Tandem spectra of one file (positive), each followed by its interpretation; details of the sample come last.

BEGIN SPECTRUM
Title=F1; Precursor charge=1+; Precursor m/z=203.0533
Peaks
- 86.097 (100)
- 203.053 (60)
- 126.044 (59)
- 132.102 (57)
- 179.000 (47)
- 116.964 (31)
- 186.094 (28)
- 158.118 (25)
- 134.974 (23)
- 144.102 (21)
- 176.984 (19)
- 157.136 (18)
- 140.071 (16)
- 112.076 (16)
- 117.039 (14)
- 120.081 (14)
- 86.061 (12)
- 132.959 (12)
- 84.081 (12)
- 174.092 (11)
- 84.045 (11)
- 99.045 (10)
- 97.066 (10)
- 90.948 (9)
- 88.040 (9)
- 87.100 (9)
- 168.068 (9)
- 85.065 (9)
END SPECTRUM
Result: By mass alone: 84.045 C4H6NO+. No confident formula. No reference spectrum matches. RT 32 s.

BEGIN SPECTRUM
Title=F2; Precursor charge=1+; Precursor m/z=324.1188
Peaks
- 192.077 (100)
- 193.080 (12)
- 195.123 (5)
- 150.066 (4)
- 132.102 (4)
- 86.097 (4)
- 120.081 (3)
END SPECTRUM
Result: Losses from the precursor: C5H8O4 to 192.077. Candidate ion formulas, none certain: C14H18N3O6+, score 0.73. If right, neutral C14H17N3O6, [M+H]+. If C14H18N3O6+: main product ions: 192.077 C9H10N3O2+, 150.066 C7H8N3O+, 132.102 C6H14NO2+, 86.097 C5H12N+. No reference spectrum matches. RT 33 s.

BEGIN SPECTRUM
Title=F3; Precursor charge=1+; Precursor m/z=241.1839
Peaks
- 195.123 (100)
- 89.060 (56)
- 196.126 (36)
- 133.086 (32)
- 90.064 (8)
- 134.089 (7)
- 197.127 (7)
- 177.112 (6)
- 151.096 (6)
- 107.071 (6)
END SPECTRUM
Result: Ion formula probably C10H26NO5+. What was isolated is the M+1 isotope of that ion. RT 32 s.

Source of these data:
Sample origin: Homo sapiens
Instrument: Q Exactive
Preparation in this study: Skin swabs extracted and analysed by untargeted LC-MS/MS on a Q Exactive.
Material: skin swab
Data set: MS Person Group 2
Repository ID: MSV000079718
